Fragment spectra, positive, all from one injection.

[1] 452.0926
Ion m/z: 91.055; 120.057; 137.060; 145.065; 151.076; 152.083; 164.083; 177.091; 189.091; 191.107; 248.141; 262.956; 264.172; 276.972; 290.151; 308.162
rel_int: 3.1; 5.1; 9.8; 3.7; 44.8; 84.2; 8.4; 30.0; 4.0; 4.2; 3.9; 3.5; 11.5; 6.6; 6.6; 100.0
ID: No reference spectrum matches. Formula: undetermined. Small ions: 151.076 C9H11O2+, 137.060 C8H9O2+. tR 9.3 min.

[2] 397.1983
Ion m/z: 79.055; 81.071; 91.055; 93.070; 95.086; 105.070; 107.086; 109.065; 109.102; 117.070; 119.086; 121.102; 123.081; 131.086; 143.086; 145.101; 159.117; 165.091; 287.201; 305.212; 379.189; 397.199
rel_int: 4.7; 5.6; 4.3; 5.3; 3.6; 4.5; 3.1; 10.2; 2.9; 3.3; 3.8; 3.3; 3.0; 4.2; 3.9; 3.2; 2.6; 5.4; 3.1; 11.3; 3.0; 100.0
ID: Ion formula probably C22H30NaO5+. Confidence 0.86. tR 9.2 min.
Fragment ions: 397.199: C22H30NaO5+ (precursor) | 379.189: C22H28NaO4+ loss of H2O | 305.212: C19H29O3+ loss of C3HNaO2 | 287.201: C19H27O2+ | 165.091: C10H13O2+ | 159.117: C12H15+ | 145.101: C11H13+ | 143.086: C11H11+ | 131.086: C10H11+ | 123.081: C8H11O+ | 121.102: C9H13+ | 119.086: C9H11+ | 117.070: C9H9+ | 109.102: C8H13+ | 109.065: C7H9O+ | 107.086: C8H11+ | 105.070: C8H9+ | 95.086: C7H11+ | 93.070: C7H9+ | 91.055: C7H7+ | 81.071: C6H9+ | 79.055: C6H7+

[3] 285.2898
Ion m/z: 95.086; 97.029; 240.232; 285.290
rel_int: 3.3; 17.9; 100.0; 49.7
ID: Likely N-[3-(Dimethylamino)propyl]dodecanamide, CCCCCCCCCCCC(=O)NCCCN(C)C or a close isomer (C17H36N2O, [M+H]+). Confidence 0.75. tR 8.6 min.
Chance of each structure for C17H36N2O [M+H]+: 75% N-[3-(Dimethylamino)propyl]dodecanamide, CCCCCCCCCCCC(=O)NCCCN(C)C | 25% none of these
Fragment ions: 285.290: C17H37N2O+ (precursor) | 240.232: C15H30NO+ loss of C2H7N

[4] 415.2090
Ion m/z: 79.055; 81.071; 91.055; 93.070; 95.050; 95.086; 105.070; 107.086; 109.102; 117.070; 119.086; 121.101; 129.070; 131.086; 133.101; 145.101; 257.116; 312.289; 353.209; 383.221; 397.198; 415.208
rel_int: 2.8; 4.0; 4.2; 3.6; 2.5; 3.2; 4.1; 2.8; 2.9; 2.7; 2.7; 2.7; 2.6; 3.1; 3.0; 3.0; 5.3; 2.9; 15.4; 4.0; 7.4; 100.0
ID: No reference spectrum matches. Formula: undetermined. Small ions: 145.101 C11H13+, 133.101 C10H13+, 131.086 C10H11+, 129.070 C10H9+, 121.101 C9H13+, 119.086 C9H11+, 117.070 C9H9+, 109.102 C8H13+, 107.086 C8H11+, 105.070 C8H9+, 95.050 C6H7O+, 93.070 C7H9+, 91.055 C7H7+, 79.055 C6H7+. Commonly read as 91.055 (benzyl or tropylium), though other structures fit. tR 8.9 min.

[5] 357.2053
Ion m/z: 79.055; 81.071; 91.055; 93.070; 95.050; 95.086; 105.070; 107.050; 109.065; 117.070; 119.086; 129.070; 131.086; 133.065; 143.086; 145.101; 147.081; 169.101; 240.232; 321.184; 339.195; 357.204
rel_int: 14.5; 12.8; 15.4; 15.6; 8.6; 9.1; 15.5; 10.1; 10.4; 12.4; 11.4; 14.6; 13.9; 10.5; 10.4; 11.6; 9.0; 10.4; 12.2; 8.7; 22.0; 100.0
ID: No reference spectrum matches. Formula: undetermined. Mass differences fit H2O to 339.195, 2 H2O to 321.184. Small ions: 169.101 C13H13+, 145.101 C11H13+, 143.086 C11H11+, 131.086 C10H11+, 129.070 C10H9+, 119.086 C9H11+, 117.070 C9H9+, 109.065 C7H9O+, 107.050 C7H7O+, 105.070 C8H9+, 95.086 C7H11+, 95.050 C6H7O+, 93.070 C7H9+, 91.055 C7H7+. Commonly read as 91.055 (benzyl or tropylium), though other structures fit. tR 9.0 min.

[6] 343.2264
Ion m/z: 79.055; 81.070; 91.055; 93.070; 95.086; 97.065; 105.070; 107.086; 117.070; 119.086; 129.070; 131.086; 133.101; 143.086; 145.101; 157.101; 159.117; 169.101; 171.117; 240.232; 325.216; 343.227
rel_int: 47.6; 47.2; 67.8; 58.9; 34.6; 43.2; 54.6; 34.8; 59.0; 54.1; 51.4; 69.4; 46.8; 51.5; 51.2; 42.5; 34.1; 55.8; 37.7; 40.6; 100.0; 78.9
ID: Likely formula C22H30O3 ([M+H]+, ion C22H31O3+). Confidence 0.90. tR 9.0 min.
Chance of each structure: 11% Iloprost, CC#CCC(C)C(O)C=CC1C(O)CC2CC(=CCCCC(=O)O)CC21 as [M+H-H2O]+ | 4% CC12CCC3C(CC(O)C45CC4CCC35C)C1CCC21C=CC(=O)O1 as [M+H]+ | 3% CCC=CCC1OC1=CC=CCC=CCC=CCC=CCCC(=O)O as [M+H]+ | 82% none of these
Fragment ions: 343.227: C22H31O3+ (precursor) | 171.117: C13H15+ | 169.101: C13H13+ | 159.117: C12H15+ | 157.101: C12H13+ | 145.101: C11H13+ | 143.086: C11H11+ | 133.101: C10H13+ | 131.086: C10H11+ | 129.070: C10H9+ | 119.086: C9H11+ | 117.070: C9H9+ | 107.086: C8H11+ | 105.070: C8H9+ | 97.065: C6H9O+ | 95.086: C7H11+ | 93.070: C7H9+ | 91.055: C7H7+ | 81.070: C6H9+ | 79.055: C6H7+

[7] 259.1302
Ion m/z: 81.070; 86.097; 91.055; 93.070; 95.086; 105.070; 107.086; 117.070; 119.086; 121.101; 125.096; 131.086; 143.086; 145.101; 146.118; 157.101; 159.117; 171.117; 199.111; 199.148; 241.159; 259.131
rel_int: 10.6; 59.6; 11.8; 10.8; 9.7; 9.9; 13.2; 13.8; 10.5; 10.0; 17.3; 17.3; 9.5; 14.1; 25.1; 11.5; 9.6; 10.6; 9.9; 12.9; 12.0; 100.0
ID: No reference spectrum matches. Formula: undetermined. Small ions: 159.117 C12H15+, 146.118 C7H16NO2+, 145.101 C11H13+, 131.086 C10H11+, 125.096 C8H13O+, 121.101 C9H13+, 119.086 C9H11+, 117.070 C9H9+, 107.086 C8H11+, 105.070 C8H9+, 95.086 C7H11+, 93.070 C7H9+, 91.055 C7H7+, 86.097 C5H12N+, 81.070 C6H9+. Commonly read as 91.055 (benzyl or tropylium), 86.097 (leucine or isoleucine immonium), though other structures fit. tR 9.4 min.

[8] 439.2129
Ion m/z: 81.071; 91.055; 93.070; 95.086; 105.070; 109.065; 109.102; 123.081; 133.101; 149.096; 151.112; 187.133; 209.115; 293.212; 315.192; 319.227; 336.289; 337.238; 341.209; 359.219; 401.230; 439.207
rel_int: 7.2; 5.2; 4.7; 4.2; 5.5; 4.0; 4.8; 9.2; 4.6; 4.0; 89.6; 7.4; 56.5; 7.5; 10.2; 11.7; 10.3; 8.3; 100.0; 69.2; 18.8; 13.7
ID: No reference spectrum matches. Formula: undetermined. Small ions: 151.112 C10H15O+, 123.081 C8H11O+, 105.070 C8H9+, 91.055 C7H7+. tR 9.1 min.

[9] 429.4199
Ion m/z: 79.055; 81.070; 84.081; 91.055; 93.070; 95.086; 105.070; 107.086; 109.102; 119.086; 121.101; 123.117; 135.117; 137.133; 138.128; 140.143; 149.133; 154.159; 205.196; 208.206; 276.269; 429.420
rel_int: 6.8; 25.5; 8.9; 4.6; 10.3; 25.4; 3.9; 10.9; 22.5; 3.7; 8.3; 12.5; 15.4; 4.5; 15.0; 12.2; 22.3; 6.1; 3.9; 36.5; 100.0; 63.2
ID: Tentatively CC(C)=CCNCCCCN(CC=C(C)C)CC1C(C)=CCC2C(C)(C)CCCC12C or a related isomer (C29H52N2, [M+H]+). Confidence 0.51. tR 8.4 min.
Chance of each structure for C29H52N2 [M+H]+: 19% CC(C)=CCNCCCCN(CC=C(C)C)CC1C(C)=CCC2C(C)(C)CCCC12C | 10% CC(C)=CCCC(C)=CCCC(C)=CCNCCCCNCC=C(C)CCC=C(C)C (in silico) | 71% none of these
Fragment ions: 429.420: C29H53N2+ (precursor) | 276.269: C19H34N+ | 208.206: C14H26N+ | 154.159: C10H20N+ | 149.133: C11H17+ | 140.143: C9H18N+ | 138.128: C9H16N+ | 137.133: C10H17+ | 135.117: C10H15+ | 123.117: C9H15+ | 121.101: C9H13+ | 109.102: C8H13+ | 107.086: C8H11+ | 95.086: C7H11+ | 93.070: C7H9+ | 91.055: C7H7+ | 84.081: C5H10N+ | 81.070: C6H9+ | 79.055: C6H7+

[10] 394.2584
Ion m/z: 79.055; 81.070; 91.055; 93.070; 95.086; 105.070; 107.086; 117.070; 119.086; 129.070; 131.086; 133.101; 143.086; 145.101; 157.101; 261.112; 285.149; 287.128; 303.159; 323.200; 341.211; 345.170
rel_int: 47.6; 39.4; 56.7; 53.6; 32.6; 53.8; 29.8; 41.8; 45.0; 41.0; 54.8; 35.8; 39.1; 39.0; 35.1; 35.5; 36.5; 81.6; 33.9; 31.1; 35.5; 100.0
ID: Likely formula C22H32O5 ([M+NH4]+, ion C22H36NO5+). Confidence 0.91. tR 8.4 min.
Fragment ions: 323.200: C22H27O2+ loss of H9NO3 | 157.101: C12H13+ | 145.101: C11H13+ | 143.086: C11H11+ | 133.101: C10H13+ | 131.086: C10H11+ | 129.070: C10H9+ | 119.086: C9H11+ | 117.070: C9H9+ | 107.086: C8H11+ | 105.070: C8H9+ | 95.086: C7H11+ | 93.070: C7H9+ | 91.055: C7H7+ | 81.070: C6H9+ | 79.055: C6H7+

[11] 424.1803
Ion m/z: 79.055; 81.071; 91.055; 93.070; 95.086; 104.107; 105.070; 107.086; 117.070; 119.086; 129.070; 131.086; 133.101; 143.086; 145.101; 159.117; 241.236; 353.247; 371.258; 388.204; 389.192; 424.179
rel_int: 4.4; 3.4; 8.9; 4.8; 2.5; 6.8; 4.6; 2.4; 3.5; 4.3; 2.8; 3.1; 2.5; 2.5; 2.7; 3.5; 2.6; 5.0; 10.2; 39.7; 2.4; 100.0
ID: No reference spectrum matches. Formula: undetermined. Mass differences fit HCl to 388.204. Small ions: 159.117 C12H15+, 145.101 C11H13+, 143.086 C11H11+, 133.101 C10H13+, 131.086 C10H11+, 129.070 C10H9+, 119.086 C9H11+, 117.070 C9H9+, 107.086 C8H11+, 105.070 C8H9+, 104.107 C5H14NO+, 95.086 C7H11+, 93.070 C7H9+, 91.055 C7H7+, 79.055 C6H7+. Commonly read as 104.107 (choline), 91.055 (benzyl or tropylium), though other structures fit. tR 8.6 min.

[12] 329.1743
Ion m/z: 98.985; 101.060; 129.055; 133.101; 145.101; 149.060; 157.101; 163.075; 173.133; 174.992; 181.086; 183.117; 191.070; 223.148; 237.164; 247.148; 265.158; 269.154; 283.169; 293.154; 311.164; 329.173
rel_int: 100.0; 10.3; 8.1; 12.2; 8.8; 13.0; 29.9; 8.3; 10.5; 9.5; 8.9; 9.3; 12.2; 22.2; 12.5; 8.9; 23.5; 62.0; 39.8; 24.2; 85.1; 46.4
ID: The ion is C20H25O4+. Confidence 1.00. tR 9.2 min.
Fragment ions: 329.173: C20H25O4+ (precursor) | 311.164: C20H23O3+ loss of H2O | 293.154: C20H21O2+ loss of 2 H2O | 283.169: C19H23O2+ loss of CH2O2 | 269.154: C18H21O2+ loss of C2H4O2 | 265.158: C19H21O+ loss of CH2O2 + H2O | 247.148: C19H19+ loss of CH6O4 | 237.164: C18H21+ loss of C2H4O4 | 223.148: C17H19+ | 191.070: C11H11O3+ | 183.117: C14H15+ | 181.086: C10H13O3+ | 173.133: C13H17+ | 163.075: C10H11O2+ | 157.101: C12H13+ | 149.060: C9H9O2+ | 145.101: C11H13+ | 133.101: C10H13+ | 129.055: C6H9O3+ | 101.060: C5H9O2+

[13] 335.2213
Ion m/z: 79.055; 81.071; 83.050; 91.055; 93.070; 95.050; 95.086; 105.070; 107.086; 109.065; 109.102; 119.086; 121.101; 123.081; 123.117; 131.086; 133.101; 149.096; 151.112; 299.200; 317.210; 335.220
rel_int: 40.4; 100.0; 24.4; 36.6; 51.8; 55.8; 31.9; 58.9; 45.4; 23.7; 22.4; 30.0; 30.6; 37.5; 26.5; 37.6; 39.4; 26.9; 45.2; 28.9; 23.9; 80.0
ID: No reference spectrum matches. Formula: undetermined. Small ions: 151.112 C10H15O+, 149.096 C10H13O+, 133.101 C10H13+, 131.086 C10H11+, 123.117 C9H15+, 123.081 C8H11O+, 121.101 C9H13+, 119.086 C9H11+, 109.102 C8H13+, 109.065 C7H9O+, 107.086 C8H11+, 105.070 C8H9+, 95.086 C7H11+, 95.050 C6H7O+, 93.070 C7H9+, 91.055 C7H7+, 83.050 C5H7O+. Commonly read as 91.055 (benzyl or tropylium), though other structures fit. tR 9.3 min.

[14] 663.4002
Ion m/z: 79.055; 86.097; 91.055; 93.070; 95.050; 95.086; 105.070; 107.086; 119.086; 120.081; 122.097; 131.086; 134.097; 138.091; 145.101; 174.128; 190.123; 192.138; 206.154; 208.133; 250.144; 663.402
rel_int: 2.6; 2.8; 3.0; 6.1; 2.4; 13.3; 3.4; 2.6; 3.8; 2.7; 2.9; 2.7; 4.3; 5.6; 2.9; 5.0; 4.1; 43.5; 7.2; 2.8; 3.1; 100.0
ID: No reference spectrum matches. Ranked ion formulas (unconfirmed): C39H55N2O7+ 0.39. Small ions: 174.128 C12H16N+, 145.101 C11H13+, 138.091 C8H12NO+, 134.097 C9H12N+, 131.086 C10H11+, 122.097 C8H12N+, 119.086 C9H11+, 107.086 C8H11+, 105.070 C8H9+, 95.086 C7H11+, 95.050 C6H7O+, 93.070 C7H9+, 91.055 C7H7+, 86.097 C5H12N+. tR 8.6 min.

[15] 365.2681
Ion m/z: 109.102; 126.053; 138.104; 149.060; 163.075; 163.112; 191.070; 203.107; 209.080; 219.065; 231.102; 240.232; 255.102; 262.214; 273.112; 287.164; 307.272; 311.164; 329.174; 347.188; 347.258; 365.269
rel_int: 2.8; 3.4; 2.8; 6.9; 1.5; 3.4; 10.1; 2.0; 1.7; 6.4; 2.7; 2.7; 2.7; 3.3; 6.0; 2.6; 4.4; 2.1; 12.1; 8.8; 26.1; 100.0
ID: Likely formula C22H36O4 ([M+H]+, ion C22H37O4+). Confidence 0.76. tR 8.4 min.
Fragment ions: 365.269: C22H37O4+ (precursor) | 347.258: C22H35O3+ loss of H2O | 209.080: C11H13O4+ | 191.070: C11H11O3+ | 163.112: C11H15O+ | 163.075: C10H11O2+ | 149.060: C9H9O2+ | 109.102: C8H13+

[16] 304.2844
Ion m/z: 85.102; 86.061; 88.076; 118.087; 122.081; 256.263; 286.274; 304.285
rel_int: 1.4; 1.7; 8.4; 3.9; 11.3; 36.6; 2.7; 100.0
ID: Tentatively N,N-bis(2-hydroxyethyl)tridecan-1-amine oxide, CCCCCCCCCCCCC[N+]([O-])(CCO)CCO or a related isomer (C17H37NO3, [M+H]+). Confidence 0.67. tR 9.3 min.
Chance of each structure for C17H37NO3 [M+H]+: 67% N,N-bis(2-hydroxyethyl)tridecan-1-amine oxide, CCCCCCCCCCCCC[N+]([O-])(CCO)CCO | 33% none of these
Fragment ions: 304.285: C17H38NO3+ (precursor) | 286.274: C17H36NO2+ loss of H2O | 256.263: C16H34NO+ loss of CH4O2 | 122.081: C4H12NO3+ | 118.087: C5H12NO2+ | 88.076: C4H10NO+ | 86.061: C4H8NO+

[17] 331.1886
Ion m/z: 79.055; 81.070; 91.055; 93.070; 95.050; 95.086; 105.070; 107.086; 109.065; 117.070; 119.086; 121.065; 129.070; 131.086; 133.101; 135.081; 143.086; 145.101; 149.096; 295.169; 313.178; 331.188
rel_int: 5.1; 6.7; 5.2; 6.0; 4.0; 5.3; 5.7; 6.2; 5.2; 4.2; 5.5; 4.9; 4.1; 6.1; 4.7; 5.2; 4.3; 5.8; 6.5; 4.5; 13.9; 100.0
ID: Ion formula probably C18H28NaO4+. This spectrum alone may not be enough to confirm it. Confidence 0.53. tR 8.5 min.
Fragment ions: 331.188: C18H28NaO4+ (precursor) | 313.178: C18H26NaO3+ loss of H2O | 149.096: C10H13O+ | 145.101: C11H13+ | 143.086: C11H11+ | 135.081: C9H11O+ | 133.101: C10H13+ | 131.086: C10H11+ | 129.070: C10H9+ | 121.065: C8H9O+ | 119.086: C9H11+ | 117.070: C9H9+ | 109.065: C7H9O+ | 107.086: C8H11+ | 105.070: C8H9+ | 95.086: C7H11+ | 95.050: C6H7O+ | 93.070: C7H9+ | 91.055: C7H7+ | 81.070: C6H9+ | 79.055: C6H7+

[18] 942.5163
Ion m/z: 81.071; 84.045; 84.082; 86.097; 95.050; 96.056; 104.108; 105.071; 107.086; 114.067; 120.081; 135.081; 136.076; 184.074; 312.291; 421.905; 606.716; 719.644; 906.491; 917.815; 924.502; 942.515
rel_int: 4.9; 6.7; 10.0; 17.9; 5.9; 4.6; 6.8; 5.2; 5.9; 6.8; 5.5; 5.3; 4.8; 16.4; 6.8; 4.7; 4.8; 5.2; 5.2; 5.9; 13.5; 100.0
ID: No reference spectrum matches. Formula: undetermined. Small ions: 136.076 C8H10NO+, 135.081 C9H11O+, 114.067 C4H8N3O+, 107.086 C8H11+. Commonly read as 136.076 (tyrosine immonium), though other structures fit. tR 8.7 min.

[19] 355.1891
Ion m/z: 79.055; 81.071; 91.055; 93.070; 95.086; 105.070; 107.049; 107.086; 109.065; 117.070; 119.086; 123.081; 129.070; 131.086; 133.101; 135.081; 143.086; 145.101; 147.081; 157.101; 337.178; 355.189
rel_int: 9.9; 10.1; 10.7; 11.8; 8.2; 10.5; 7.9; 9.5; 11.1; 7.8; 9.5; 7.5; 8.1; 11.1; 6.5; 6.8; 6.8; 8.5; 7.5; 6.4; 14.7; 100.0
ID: Ion formula probably C20H28NaO4+. Confidence 0.65. tR 8.9 min.
Fragment ions: 355.189: C20H28NaO4+ (precursor) | 337.178: C20H26NaO3+ loss of H2O | 157.101: C12H13+ | 147.081: C10H11O+ | 145.101: C11H13+ | 143.086: C11H11+ | 135.081: C9H11O+ | 133.101: C10H13+ | 131.086: C10H11+ | 129.070: C10H9+ | 123.081: C8H11O+ | 119.086: C9H11+ | 117.070: C9H9+ | 109.065: C7H9O+ | 107.086: C8H11+ | 107.049: C7H7O+ | 105.070: C8H9+ | 95.086: C7H11+ | 93.070: C7H9+ | 91.055: C7H7+ | 81.071: C6H9+ | 79.055: C6H7+

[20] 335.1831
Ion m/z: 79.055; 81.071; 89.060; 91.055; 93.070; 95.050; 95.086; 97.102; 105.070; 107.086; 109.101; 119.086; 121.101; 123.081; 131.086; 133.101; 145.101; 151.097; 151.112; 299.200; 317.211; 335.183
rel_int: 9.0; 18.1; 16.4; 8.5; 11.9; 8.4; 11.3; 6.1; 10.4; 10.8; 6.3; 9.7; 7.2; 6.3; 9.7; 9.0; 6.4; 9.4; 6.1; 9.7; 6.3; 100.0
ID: Ion formula probably C17H28NaO5+. Confidence 0.59. tR 8.9 min.
Fragment ions: 335.183: C17H28NaO5+ (precursor) | 151.112: C10H15O+ | 151.097: C6H15O4+ | 145.101: C11H13+ | 133.101: C10H13+ | 131.086: C10H11+ | 123.081: C8H11O+ | 121.101: C9H13+ | 119.086: C9H11+ | 109.101: C8H13+ | 107.086: C8H11+ | 105.070: C8H9+ | 97.102: C7H13+ | 95.086: C7H11+ | 95.050: C6H7O+ | 93.070: C7H9+ | 91.055: C7H7+ | 81.071: C6H9+ | 79.055: C6H7+

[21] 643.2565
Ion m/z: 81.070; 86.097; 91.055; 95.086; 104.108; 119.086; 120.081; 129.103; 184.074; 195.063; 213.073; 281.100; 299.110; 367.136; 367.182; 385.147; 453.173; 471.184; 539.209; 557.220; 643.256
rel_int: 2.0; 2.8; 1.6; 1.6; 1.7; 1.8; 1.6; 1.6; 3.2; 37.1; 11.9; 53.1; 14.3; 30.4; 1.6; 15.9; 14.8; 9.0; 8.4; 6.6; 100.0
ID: [M+Na]+ of C28H44O15; best candidate, uncertain: CC(O)CC(=O)OC(C)CC(=O)OC(C)CC(=O)OC(C)CC(=O)OC(C)CC(=O)OC(C)CC(=O)OC(C)CC(=O)O. Likely class: Carboxylic acids and derivatives. Confidence 0.53. tR 8.7 min.
Chance of each structure for C28H44O15 [M+Na]+: 53% CC(O)CC(=O)OC(C)CC(=O)OC(C)CC(=O)OC(C)CC(=O)OC(C)CC(=O)OC(C)CC(=O)OC(C)CC(=O)O | 47% none of these
Fragment ions: 643.256: C28H44NaO15+ (precursor) | 557.220: C24H38NaO13+ loss of C4H6O2 | 539.209: C24H36NaO12+ | 471.184: C20H32NaO11+ | 453.173: C20H30NaO10+ | 385.147: C16H26NaO9+ | 367.136: C16H24NaO8+ | 299.110: C12H20NaO7+ | 281.100: C12H18NaO6+ | 213.073: C8H14NaO5+ | 195.063: C8H12NaO4+

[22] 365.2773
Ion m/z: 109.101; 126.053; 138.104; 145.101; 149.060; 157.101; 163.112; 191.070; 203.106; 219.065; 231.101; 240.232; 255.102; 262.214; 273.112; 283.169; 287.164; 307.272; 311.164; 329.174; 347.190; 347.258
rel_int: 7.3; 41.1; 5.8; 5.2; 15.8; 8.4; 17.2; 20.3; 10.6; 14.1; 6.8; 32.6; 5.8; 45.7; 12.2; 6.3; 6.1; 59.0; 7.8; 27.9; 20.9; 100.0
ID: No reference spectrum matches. Formula: undetermined. Small ions: 163.112 C11H15O+, 157.101 C12H13+, 145.101 C11H13+, 109.101 C8H13+. tR 8.5 min.

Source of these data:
Study organism: Lingulodinium
MS platform: Q Exactive
Method: positive mode
Setting: coastal pier, red tide bloom
Material: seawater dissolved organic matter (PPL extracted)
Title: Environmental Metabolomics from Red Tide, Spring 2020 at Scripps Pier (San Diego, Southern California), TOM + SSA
